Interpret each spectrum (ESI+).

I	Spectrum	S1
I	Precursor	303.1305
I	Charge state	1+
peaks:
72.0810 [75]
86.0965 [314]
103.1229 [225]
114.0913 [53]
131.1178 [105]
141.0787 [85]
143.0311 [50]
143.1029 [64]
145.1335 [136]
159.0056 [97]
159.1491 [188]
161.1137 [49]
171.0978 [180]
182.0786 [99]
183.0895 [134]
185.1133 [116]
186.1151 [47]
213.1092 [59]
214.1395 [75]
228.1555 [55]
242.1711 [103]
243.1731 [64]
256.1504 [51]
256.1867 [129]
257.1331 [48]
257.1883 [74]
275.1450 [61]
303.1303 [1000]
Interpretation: Mass differences fit C6H10O5 to 141.0787. Low-mass fragments fit 159.1491 C8H19N2O+, 145.1335 C7H17N2O+, 131.1178 C6H15N2O+, 114.0913 C6H12NO+, 103.1229 C5H15N2+, 86.0965 C5H12N+, 72.0810 C4H10N+. tR 0.3 min.

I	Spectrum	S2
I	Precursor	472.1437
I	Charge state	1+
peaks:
72.0810 [184] = C4H10N+
84.0809 [17]
86.0965 [169] = C5H12N+
89.1073 [183] = C4H13N2+
101.0597 [67] = C5H9O2+
103.1227 [91] = C5H15N2+
114.0912 [22]
118.0862 [186] = C5H12NO2+
128.1066 [93] = C7H14NO+
131.1179 [89] = C6H15N2O+
145.1335 [626] = C7H17N2O+
146.1370 [46]
201.9330 [28]
208.0141 [28]
246.0499 [23]
250.0323 [65]
284.1926 [50]
295.0905 [23]
309.1059 [26]
310.1825 [53]
340.0625 [22]
341.0877 [23]
358.1358 [16]
359.0927 [20]
359.1339 [109] = C13H28KN4OS2+
444.2238 [22]
454.2251 [16]
472.1446 [1000] = C17H31KN5O4S2+ (precursor)
Interpretation: Ion C17H31KN5O4S2+, likely [M+K]+ of C17H31N5O4S2; structure open. Another ion of the same compound would help confirm this. Confidence 0.74. tR 0.3 min.

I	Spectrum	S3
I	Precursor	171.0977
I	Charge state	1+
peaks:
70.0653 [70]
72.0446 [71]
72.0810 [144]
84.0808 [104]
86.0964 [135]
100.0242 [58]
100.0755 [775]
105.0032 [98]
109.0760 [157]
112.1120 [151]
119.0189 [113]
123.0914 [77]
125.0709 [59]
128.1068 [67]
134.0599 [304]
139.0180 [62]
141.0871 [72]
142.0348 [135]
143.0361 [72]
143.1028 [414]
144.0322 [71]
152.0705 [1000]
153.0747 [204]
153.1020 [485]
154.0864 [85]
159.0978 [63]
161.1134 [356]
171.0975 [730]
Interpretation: Mass differences fit CO to 143.1028. tR 0.3 min.

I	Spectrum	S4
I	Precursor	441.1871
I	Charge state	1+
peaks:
81.0335 [138] = C5H5O+
86.0964 [728] = C5H12N+
120.0807 [172] = C8H10N+
126.0548 [118] = C6H8NO2+
137.0458 [172]
149.0265 [189]
159.1490 [246] = C8H19N2O+
164.1069 [428] = C10H14NO+
166.0531 [383] = C11H6N2+•
178.0531 [136]
178.1225 [213] = C11H16NO+
180.1017 [137] = C10H14NO2+
194.1173 [580] = C11H16NO2+
196.1329 [119] = C11H18NO2+
212.1276 [147] = C11H18NO3+
227.1388 [186] = C11H19N2O3+
230.1381 [241] = C11H20NO4+
279.1363 [256]
291.1364 [248]
293.1489 [866] = C15H21N2O4+
305.1486 [571] = C16H21N2O4+
323.1596 [740] = C16H23N2O5+
357.1475 [1000]
358.1426 [253]
369.1476 [218]
387.1581 [832]
388.1567 [162]
405.1675 [174]
Interpretation: Best ion formula, uncertain: C20H29N2O9+. This scan alone may not settle the call. Confidence 0.65. tR 0.4 min.

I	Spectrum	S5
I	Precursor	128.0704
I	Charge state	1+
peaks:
55.0547 [88] = C4H7+ (loss of C2H3NO2)
57.0339 [491] = C3H5O+ (loss of C3H5NO)
58.0655 [255] = C3H8N+ (loss of C3H2O2)
67.0419 [70]
68.9824 [118]
69.0337 [134] = C4H5O+ (loss of C2H5NO)
69.0701 [89] = C5H9+ (loss of CHNO2)
72.0446 [556] = C3H6NO+ (loss of C3H4O)
82.0138 [132]
82.0652 [607] = C5H8N+ (loss of CH2O2)
83.0492 [263] = C5H7O+ (loss of CH3NO)
84.0444 [171] = C4H6NO+ (loss of C2H4O)
84.0808 [90] = C5H10N+ (loss of CO2)
86.0600 [516] = C4H8NO+ (loss of C2H2O)
86.0964 [138]
86.9927 [252]
100.0242 [620]
100.0756 [287] = C5H10NO+ (loss of CO)
101.0596 [214] = C5H9O2+ (loss of HCN)
105.0032 [513]
109.0396 [103]
110.0085 [73]
110.0236 [405]
110.0600 [752] = C6H8NO+ (loss of H2O)
111.0439 [347] = C6H7O2+ (loss of NH3)
118.0348 [214]
123.0136 [78]
128.0704 [1000] = C6H10NO2+ (precursor)
Interpretation: Ion C6H10NO2+, likely [M+H]+ of C6H9NO2; structure open. Confidence 0.74. tR 0.4 min.

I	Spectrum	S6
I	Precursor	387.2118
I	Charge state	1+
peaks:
70.0654 [66] = C4H8N+
72.0809 [48] = C4H10N+
84.0445 [52] = C4H6NO+
84.0808 [54] = C5H10N+
86.0964 [143] = C5H12N+
89.0597 [55] = C4H9O2+
103.1229 [38]
116.0704 [52] = C5H10NO2+
120.0807 [71] = C8H10N+
121.0647 [1000] = C8H9O+
126.0548 [263] = C6H8NO2+
137.0457 [67]
138.0549 [78] = C7H8NO2+
138.0912 [402] = C8H12NO+
143.0317 [38]
144.0654 [91] = C6H10NO3+
164.1068 [42] = C10H14NO+
166.0861 [45] = C9H12NO2+
173.0924 [40]
186.0759 [120] = C8H12NO4+
196.0945 [41]
204.0865 [277] = C8H14NO5+
215.1387 [36]
225.1210 [169]
250.1282 [63] = C10H20NO6+
267.1313 [154]
270.1307 [94]
351.1527 [76]
Interpretation: Best ion formula, uncertain: C18H31N2O7+. Confidence 0.58. tR 0.4 min.

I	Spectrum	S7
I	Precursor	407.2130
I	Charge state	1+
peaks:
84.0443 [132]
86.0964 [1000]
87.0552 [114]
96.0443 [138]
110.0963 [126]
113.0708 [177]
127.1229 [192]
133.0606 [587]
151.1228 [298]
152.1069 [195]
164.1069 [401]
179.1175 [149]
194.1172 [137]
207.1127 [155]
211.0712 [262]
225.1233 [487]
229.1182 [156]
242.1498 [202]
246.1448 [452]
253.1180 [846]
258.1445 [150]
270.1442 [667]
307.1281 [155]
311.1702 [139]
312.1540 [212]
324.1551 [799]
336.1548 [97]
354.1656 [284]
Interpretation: Low-mass fragments fit 164.1069 C10H14NO+, 152.1069 C9H14NO+, 151.1228 C9H15N2+, 127.1229 C7H15N2+, 113.0708 C5H9N2O+, 110.0963 C7H12N+, 96.0443 C5H6NO+, 87.0552 C3H7N2O+, 86.0964 C5H12N+, 84.0443 C4H6NO+. Ranked ion formulas (unconfirmed): C16H31N4O8+, score 0.22. tR 0.4 min.

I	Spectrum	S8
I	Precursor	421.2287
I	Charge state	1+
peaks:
84.0443 [246] = C4H6NO+
84.0807 [547] = C5H10N+
86.0964 [1000] = C5H12N+
98.0963 [201] = C6H12N+
110.0599 [318] = C6H8NO+
127.1228 [244] = C7H15N2+
128.0704 [285] = C6H10NO2+
129.1020 [189] = C6H13N2O+
130.0497 [445] = C5H8NO3+
130.0861 [197] = C6H12NO2+
147.0762 [632] = C5H11N2O3+
147.1126 [198] = C6H15N2O2+
151.1228 [218] = C9H15N2+
155.1177 [338] = C8H15N2O+
159.0763 [604] = C6H11N2O3+
164.1068 [376] = C10H14NO+
194.1172 [245] = C11H16NO2+
225.1231 [497] = C11H17N2O3+
239.1387 [511] = C12H19N2O3+
255.1333 [282] = C12H19N2O4+
260.1596 [322] = C11H22N3O4+
260.1960 [258] = C12H26N3O3+
272.1598 [537] = C12H22N3O4+
284.1595 [344] = C13H22N3O4+
338.1695 [515] = C16H24N3O5+ (loss of CH9NO3)
338.2069 [826]
368.1795 [241]
368.2179 [525]
Interpretation: Best ion formula, uncertain: C17H33N4O8+. This scan alone may not settle the call. Confidence 0.76. tR 0.4 min.

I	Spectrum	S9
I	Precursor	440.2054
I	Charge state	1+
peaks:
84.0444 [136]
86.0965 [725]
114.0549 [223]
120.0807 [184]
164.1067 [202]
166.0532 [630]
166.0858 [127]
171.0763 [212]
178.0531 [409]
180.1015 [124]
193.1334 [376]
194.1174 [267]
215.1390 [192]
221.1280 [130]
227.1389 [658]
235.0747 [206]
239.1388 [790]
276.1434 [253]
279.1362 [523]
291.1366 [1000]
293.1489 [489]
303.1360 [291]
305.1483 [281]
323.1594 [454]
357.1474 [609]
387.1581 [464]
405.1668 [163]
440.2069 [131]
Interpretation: Low-mass fragments fit 171.0763 C7H11N2O3+, 164.1067 C10H14NO+, 120.0807 C8H10N+, 114.0549 C5H8NO2+, 86.0965 C5H12N+, 84.0444 C4H6NO+. tR 0.5 min.

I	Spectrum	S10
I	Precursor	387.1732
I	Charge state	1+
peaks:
70.0654 [161] = C4H8N+
72.0810 [117] = C4H10N+
84.0809 [106] = C5H10N+
86.0965 [219] = C5H12N+
89.0596 [98] = C4H9O2+
116.0706 [210] = C5H10NO2+
120.0807 [216] = C8H10N+
121.0646 [49] = C8H9O+
126.0550 [61] = C6H8NO2+
133.0858 [62]
143.0315 [74] = C4H8NaO4+
162.0761 [47] = C6H12NO4+
164.1071 [76] = C10H14NO+
166.0861 [172] = C9H12NO2+
173.0920 [182] = C7H13N2O3+
196.0943 [47] = C8H15NNaO3+
215.1393 [109] = C10H19N2O3+
225.1214 [284] = C9H18N2NaO3+
237.1212 [39] = C10H18N2NaO3+
267.1310 [250] = C11H20N2NaO4+
270.1308 [116] = C11H21NNaO5+
274.0891 [45] = C9H17NNaO7+
286.1068 [56]
338.2071 [45]
339.1558 [40]
351.1532 [102]
369.1644 [47] = C15H26N2NaO7+ (loss of H2O)
387.1739 [1000] = C15H28N2NaO8+ (precursor)
Interpretation: Ion C15H28N2NaO8+, likely [M+Na]+ of C15H28N2O8; structure open. Another ion of the same compound would help confirm this. Confidence 0.84. tR 0.5 min.

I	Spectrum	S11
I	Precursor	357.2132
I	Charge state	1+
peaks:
70.0654 [53] = C4H8N+
84.0445 [27]
84.0808 [119] = C5H10N+
86.0965 [1000] = C5H12N+
87.0441 [36]
89.0597 [84] = C4H9O2+
103.0389 [112] = C4H7O3+
116.0705 [126] = C5H10NO2+
118.0862 [71] = C5H12NO2+
120.0807 [69] = C8H10N+
129.1021 [524] = C6H13N2O+
130.0862 [38]
131.1178 [302] = C6H15N2O+
133.0858 [59]
141.1022 [37]
147.1127 [32]
166.0863 [59] = C9H12NO2+
208.0969 [79] = C11H14NO3+
211.1075 [44] = C10H15N2O3+
218.0697 [34]
225.1234 [116] = C11H17N2O3+
226.1186 [36]
227.1027 [35]
242.1500 [271] = C11H20N3O3+
242.1867 [64] = C12H24N3O2+
258.0642 [55]
276.0749 [172]
357.2125 [94] = C16H29N4O5+ (precursor)
Interpretation: [M+H]+ of C16H28N4O5; a weak lead is Ile-Gln-Pro, CCC(C)C(N)C(=O)NC(CCC(N)=O)C(=O)N1CCCC1C(=O)O or something close to it. Confidence 0.50. tR 0.5 min.

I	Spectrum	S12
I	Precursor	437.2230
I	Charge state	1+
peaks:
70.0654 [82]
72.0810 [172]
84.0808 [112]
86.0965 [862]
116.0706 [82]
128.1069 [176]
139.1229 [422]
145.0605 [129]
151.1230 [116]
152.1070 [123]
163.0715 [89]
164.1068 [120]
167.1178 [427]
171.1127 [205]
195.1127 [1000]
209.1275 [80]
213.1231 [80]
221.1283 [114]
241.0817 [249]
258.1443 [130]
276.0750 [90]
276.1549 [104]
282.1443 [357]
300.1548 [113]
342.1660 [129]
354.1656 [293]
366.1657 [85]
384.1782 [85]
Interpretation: Low-mass fragments fit 171.1127 C8H15N2O2+, 167.1178 C9H15N2O+, 164.1068 C10H14NO+, 152.1070 C9H14NO+, 151.1230 C9H15N2+, 145.0605 C5H9N2O3+, 139.1229 C8H15N2+, 128.1069 C7H14NO+, 116.0706 C5H10NO2+, 86.0965 C5H12N+, 84.0808 C5H10N+, 72.0810 C4H10N+, 70.0654 C4H8N+. tR 0.5 min.

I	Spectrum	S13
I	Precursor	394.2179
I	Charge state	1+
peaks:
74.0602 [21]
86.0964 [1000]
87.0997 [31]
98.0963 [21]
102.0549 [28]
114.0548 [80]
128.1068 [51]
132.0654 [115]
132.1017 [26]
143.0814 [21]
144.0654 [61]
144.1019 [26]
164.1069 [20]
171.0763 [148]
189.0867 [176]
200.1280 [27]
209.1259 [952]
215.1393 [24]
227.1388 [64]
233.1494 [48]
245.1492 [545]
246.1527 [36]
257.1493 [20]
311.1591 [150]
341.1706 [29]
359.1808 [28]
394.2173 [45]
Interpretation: Low-mass fragments fit 171.0763 C7H11N2O3+, 144.0654 C6H10NO3+, 132.0654 C5H10NO3+, 128.1068 C7H14NO+, 114.0548 C5H8NO2+, 86.0964 C5H12N+. Ranked ion formulas (unconfirmed): C16H32N3O8+, score 0.47. tR 0.5 min.

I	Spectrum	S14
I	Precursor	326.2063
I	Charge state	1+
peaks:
70.0653 [807] = C4H8N+
72.0809 [22]
86.0964 [254] = C5H12N+
88.0756 [22]
88.1120 [89] = C5H14N+
89.0596 [63]
98.0599 [64] = C5H8NO+
116.0704 [206] = C5H10NO2+
126.0548 [48] = C6H8NO2+
133.0857 [33]
183.1490 [244] = C10H19N2O+
211.1439 [275] = C11H19N2O2+
213.1232 [1000] = C10H17N2O3+
214.1264 [61]
326.2069 [83] = C16H28N3O4+ (precursor)
Interpretation: [M+H]+ of C16H27N3O4; a weak lead is Ile-Pro-Pro, CCC(C)C(N)C(=O)N1CCCC1C(=O)N1CCCC1C(=O)O or something close to it. Likely class: Polypeptides. Confidence 0.56. tR 0.6 min.
Ranked candidates for C16H27N3O4 [M+H]+: Ile-Pro-Pro, CCC(C)C(N)C(=O)N1CCCC1C(=O)N1CCCC1C(=O)O: 56% | Leu-Pro-Pro, CC(C)CC(N)C(=O)N1CCCC1C(=O)N1CCCC1C(=O)O: 13% | not listed: 31%

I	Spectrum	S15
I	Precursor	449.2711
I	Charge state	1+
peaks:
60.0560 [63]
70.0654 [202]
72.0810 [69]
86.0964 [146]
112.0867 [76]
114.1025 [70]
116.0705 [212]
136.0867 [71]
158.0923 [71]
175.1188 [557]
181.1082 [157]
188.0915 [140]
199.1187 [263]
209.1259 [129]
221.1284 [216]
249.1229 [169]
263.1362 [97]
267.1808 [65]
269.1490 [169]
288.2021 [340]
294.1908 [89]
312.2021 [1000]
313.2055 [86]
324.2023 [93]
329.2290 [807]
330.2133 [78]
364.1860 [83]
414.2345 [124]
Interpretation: Mass differences fit H2O + NH3 to 414.2345. Low-mass fragments fit 158.0923 C6H12N3O2+, 136.0867 C7H10N3+, 116.0705 C5H10NO2+, 114.1025 C5H12N3+, 112.0867 C5H10N3+, 86.0964 C5H12N+, 72.0810 C4H10N+, 70.0654 C4H8N+. Ranked ion formulas (unconfirmed): C18H37N6O7+, score 0.18. tR 0.6 min.

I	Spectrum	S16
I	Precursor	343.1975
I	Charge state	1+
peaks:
70.0654 [123] = C4H8N+
72.0810 [78] = C4H10N+
84.0808 [48] = C5H10N+
86.0964 [1000] = C5H12N+
87.0440 [41] = C4H7O2+
87.0552 [49] = C3H7N2O+
87.0997 [35]
89.0597 [102] = C4H9O2+
104.0705 [127] = C4H10NO2+
116.0705 [510] = C5H10NO2+
129.1021 [205] = C6H13N2O+
133.0606 [59] = C4H9N2O3+
133.0858 [65]
141.1021 [103] = C7H13N2O+
155.1178 [28]
171.0763 [46] = C7H11N2O3+
183.1127 [174] = C9H15N2O2+
195.0761 [74] = C9H11N2O3+
196.0603 [205] = C9H10NO4+
200.1393 [75] = C9H18N3O2+
201.1231 [50] = C9H17N2O3+
211.1076 [226] = C10H15N2O3+
212.1022 [32]
213.0870 [76] = C9H13N2O4+
228.1342 [382] = C10H18N3O3+
228.1673 [34]
230.1135 [59] = C9H16N3O4+
281.1483 [32]
Interpretation: [M+H]+ of C15H26N4O5; a weak lead is Leu-Asn-Pro, CC(C)CC(N)C(=O)NC(CC(N)=O)C(=O)N1CCCC1C(=O)O or something close to it. Confidence 0.51. tR 0.6 min.
Ranked candidates for C15H26N4O5 [M+H]+: Leu-Asn-Pro, CC(C)CC(N)C(=O)NC(CC(N)=O)C(=O)N1CCCC1C(=O)O: 51% | Ile-Asn-Pro, CCC(C)C(N)C(=O)NC(CC(N)=O)C(=O)N1CCCC1C(=O)O: 8% | not listed: 41%

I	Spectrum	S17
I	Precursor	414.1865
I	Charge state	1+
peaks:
70.0654 [81] = C4H8N+
84.0445 [64] = C4H6NO+
86.0965 [103] = C5H12N+
89.0597 [64] = C4H9O2+
114.0549 [66] = C5H8NO2+
116.0706 [78] = C5H10NO2+
118.0862 [95] = C5H12NO2+
120.0807 [1000] = C8H10N+
132.0806 [222] = C9H10N+
136.0757 [90] = C8H10NO+
144.0806 [153] = C10H10N+
161.1072 [103] = C10H13N2+
166.0861 [68] = C9H12NO2+
175.1441 [89] = C8H19N2O2+
184.0603 [58] = C8H10NO4+
185.1071 [93] = C12H13N2+
186.0910 [65] = C12H12NO+
198.0913 [75] = C13H12NO+
229.1542 [52] = C11H21N2O3+
249.1232 [93] = C13H17N2O3+
253.1181 [174] = C12H17N2O4+
265.1179 [289] = C13H17N2O4+
277.1179 [200] = C14H17N2O4+
295.1622 [51]
319.1282 [65] = C16H19N2O5+ (loss of C2H9NO3)
331.1283 [459] = C17H19N2O5+ (loss of CH9NO3)
361.1402 [49] = C18H21N2O6+ (loss of 2 H2O + NH3)
379.1455 [59]
Interpretation: Best ion formula, uncertain: C18H28N3O8+. Confidence 0.58. tR 0.6 min.

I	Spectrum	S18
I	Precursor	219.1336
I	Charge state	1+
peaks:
60.0448 [638] = C2H6NO+
69.0338 [43] = C4H5O+
69.0701 [33]
70.0654 [66] = C4H8N+
72.0810 [253] = C4H10N+
74.0602 [35]
84.0445 [39]
84.0808 [179] = C5H10N+
84.9597 [49]
86.0964 [1000] = C5H12N+
87.0441 [55] = C4H7O2+
87.0553 [41] = C3H7N2O+
87.0998 [40]
90.0550 [77] = C3H8NO2+
112.1119 [108] = C7H14N+
120.0808 [70] = C8H10N+ (loss of CH9NO4)
128.1069 [43] = C7H14NO+ (loss of C2H5NO3)
130.0497 [50] = C5H8NO3+ (loss of C4H11NO)
130.0862 [36]
132.1018 [580] = C6H14NO2+ (loss of C3H5NO2)
139.0514 [182]
148.0586 [33]
158.1172 [56] = C8H16NO2+ (loss of CH3NO2)
172.1331 [346]
173.1274 [296] = C8H17N2O2+ (loss of CH2O2)
200.1279 [76]
201.1218 [58]
219.1345 [105] = C9H19N2O4+ (precursor)
Interpretation: Ion C9H19N2O4+, likely [M+H]+ of C9H18N2O4; structure open. Confidence 0.95. tR 0.6 min.
Ranked candidates for C9H18N2O4 [M+H]+: Serylleucine, CC(C)CC(NC(=O)C(N)CO)C(=O)O: 30% | Ser-Ile, CCC(C)C(NC(=O)C(N)CO)C(=O)O: 13% | not listed: 57%

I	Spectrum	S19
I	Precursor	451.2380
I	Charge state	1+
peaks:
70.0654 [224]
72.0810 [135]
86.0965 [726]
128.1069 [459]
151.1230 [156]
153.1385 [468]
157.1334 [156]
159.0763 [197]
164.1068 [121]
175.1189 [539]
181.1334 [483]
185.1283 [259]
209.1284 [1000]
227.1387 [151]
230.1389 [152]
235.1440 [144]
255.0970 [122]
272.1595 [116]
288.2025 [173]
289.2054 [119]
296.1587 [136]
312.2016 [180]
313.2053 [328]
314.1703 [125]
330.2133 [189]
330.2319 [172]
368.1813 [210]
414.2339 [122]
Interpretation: Low-mass fragments fit 164.1068 C10H14NO+, 159.0763 C6H11N2O3+, 157.1334 C8H17N2O+, 153.1385 C9H17N2+, 151.1230 C9H15N2+, 128.1069 C7H14NO+, 86.0965 C5H12N+, 72.0810 C4H10N+, 70.0654 C4H8N+. tR 0.6 min.

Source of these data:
Organism: Homo sapiens
MS platform: Q Exactive
Study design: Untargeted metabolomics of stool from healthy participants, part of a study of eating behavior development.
Material: stool
Extract: ethanol-water (9:1)
Method: C18 RP-UHPLC, Q Exactive, positive mode
Clinical group: healthy
Title: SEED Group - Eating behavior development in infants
Keywords: Metabolomics
